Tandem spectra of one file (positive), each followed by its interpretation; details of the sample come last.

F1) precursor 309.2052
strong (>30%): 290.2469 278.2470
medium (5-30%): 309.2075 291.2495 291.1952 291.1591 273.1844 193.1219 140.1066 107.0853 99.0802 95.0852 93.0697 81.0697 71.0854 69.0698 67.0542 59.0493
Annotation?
Composition C18H29O4+; not identified further. RT = 5.4 min

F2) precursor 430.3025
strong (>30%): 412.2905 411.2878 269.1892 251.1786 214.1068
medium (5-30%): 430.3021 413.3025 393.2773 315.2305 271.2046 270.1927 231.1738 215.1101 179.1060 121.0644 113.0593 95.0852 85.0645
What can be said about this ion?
Tentative composition C27H41O4+. What was isolated is the M+1 isotope of that ion. Estimated probability 0.64. RT = 5.4 min

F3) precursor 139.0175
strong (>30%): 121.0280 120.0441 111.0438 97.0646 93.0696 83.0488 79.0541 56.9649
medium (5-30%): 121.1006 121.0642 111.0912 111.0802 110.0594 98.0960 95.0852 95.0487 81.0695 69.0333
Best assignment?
Reads as calcium adduct ion (CaC4H7N2O+). A better scan would help confirm this. Estimated probability 0.77. RT = 5.4 min

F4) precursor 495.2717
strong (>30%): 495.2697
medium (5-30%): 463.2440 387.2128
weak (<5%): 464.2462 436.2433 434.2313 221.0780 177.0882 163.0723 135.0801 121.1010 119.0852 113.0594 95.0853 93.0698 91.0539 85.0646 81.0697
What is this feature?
Small ions: 135.0801 C9H11O+, 121.1010 C9H13+, 119.0852 C9H11+, 113.0594 C6H9O2+, 95.0853 C7H11+, 93.0698 C7H9+, 91.0539 C7H7+, 85.0646 C5H9O+, 81.0697 C6H9+. RT = 5.4 min

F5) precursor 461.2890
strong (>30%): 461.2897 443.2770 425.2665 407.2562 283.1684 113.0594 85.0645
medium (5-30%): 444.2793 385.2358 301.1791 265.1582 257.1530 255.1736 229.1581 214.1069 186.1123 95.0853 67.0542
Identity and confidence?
Ion C27H41O6+, likely [M+H]+ of C27H40O6; structure open. Estimated probability 0.72. RT = 5.5 min.
Fragment ions: 461.2897 = C27H41O6+ precursor; 443.2770 = C27H39O5+ loss of H2O; 425.2665 = C27H37O4+ loss of 2 H2O; 407.2562 = C27H35O3+ loss of 3 H2O; 385.2358 = C24H33O4+ loss of C3H8O2; 301.1791 = C19H25O3+; 283.1684 = C19H23O2+; 257.1530 = C17H21O2+; 255.1736 = C18H23O+; 229.1581 = C16H21O+; 113.0594 = C6H9O2+; 95.0853 = C7H11+; 85.0645 = C5H9O+; 67.0542 = C5H7+

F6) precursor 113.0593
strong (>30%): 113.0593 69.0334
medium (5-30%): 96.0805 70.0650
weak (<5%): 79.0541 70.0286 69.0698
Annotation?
Small ions: 79.0541 C6H7+, 69.0334 C4H5O+. RT = 5.5 min

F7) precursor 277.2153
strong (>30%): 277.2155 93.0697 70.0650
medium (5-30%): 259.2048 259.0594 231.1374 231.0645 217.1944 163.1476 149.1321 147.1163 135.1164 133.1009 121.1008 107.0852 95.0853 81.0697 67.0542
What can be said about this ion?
Precursor loses H2O to 259.2048, C2H4O2 to 217.1944. Small ions: 163.1476 C12H19+, 149.1321 C11H17+, 147.1163 C11H15+, 135.1164 C10H15+, 133.1009 C10H13+, 121.1008 C9H13+, 107.0852 C8H11+, 95.0853 C7H11+, 93.0697 C7H9+, 81.0697 C6H9+, 70.0650 C4H8N+, 67.0542 C5H7+. Often a marker: 70.0650 (proline immonium); isomers are possible. RT = 5.5 min

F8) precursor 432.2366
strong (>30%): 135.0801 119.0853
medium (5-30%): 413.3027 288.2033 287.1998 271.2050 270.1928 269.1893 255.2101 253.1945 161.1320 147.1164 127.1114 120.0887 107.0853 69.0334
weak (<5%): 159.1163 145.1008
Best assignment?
Likely Dimethyldibenzylidene sorbitol, Cc1ccc(C2OC3COC(c4ccc(C)c(C)c4)OC3C(C(O)CO)O2)cc1C or a close isomer (C24H30O6, [M+NH4]+). Estimated probability 0.71. RT = 5.5 min.
Fragment ions: 287.1998 = C19H27O2+; 271.2050 = C19H27O+; 269.1893 = C19H25O+; 255.2101 = C19H27+; 253.1945 = C19H25+; 161.1320 = C12H17+; 159.1163 = C12H15+; 147.1164 = C11H15+; 145.1008 = C11H13+; 135.0801 = C9H11O+; 127.1114 = C8H15O+; 119.0853 = C9H11+; 107.0853 = C8H11+; 69.0334 = C4H5O+
Candidates for C24H30O6 [M+NH4]+, with the chance of each: Eplerenone, COC(=O)C1C=C2CC(=O)CCC2(C)C23OC2CC2(C)C(CCC24CCC(=O)O4)C13 (0.22); Dimethyldibenzylidene sorbitol, Cc1ccc(C2OC3COC(c4ccc(C)c(C)c4)OC3C(C(O)CO)O2)cc1C (0.14); Cc1ccc(C2OCC(C(O)C(O)C3COC(c4ccc(C)c(C)c4)O3)O2)cc1C (0.08); Cc1ccc(C2OC3COC(c4ccc(C)cc4C)OC3C(C(O)CO)O2)c(C)c1 (0.05); CCc1ccc(C2OC3COC(c4ccc(CC)cc4)OC3C(C(O)CO)O2)cc1 (0.04); not listed (0.47)

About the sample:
Species: Alternaria
Instrument: Q Exactive
Preparation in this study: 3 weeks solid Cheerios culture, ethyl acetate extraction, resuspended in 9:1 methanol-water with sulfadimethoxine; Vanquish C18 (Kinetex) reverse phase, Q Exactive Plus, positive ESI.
Sample metadata: extract: ethyl acetate; method: C18 reverse phase, positive ESI, Q Exactive; material: fungal culture extract; time: 3 weeks
Title: Chemical and Genetic Fungal Diversity
Keywords: LCMS, ALTERNARIA
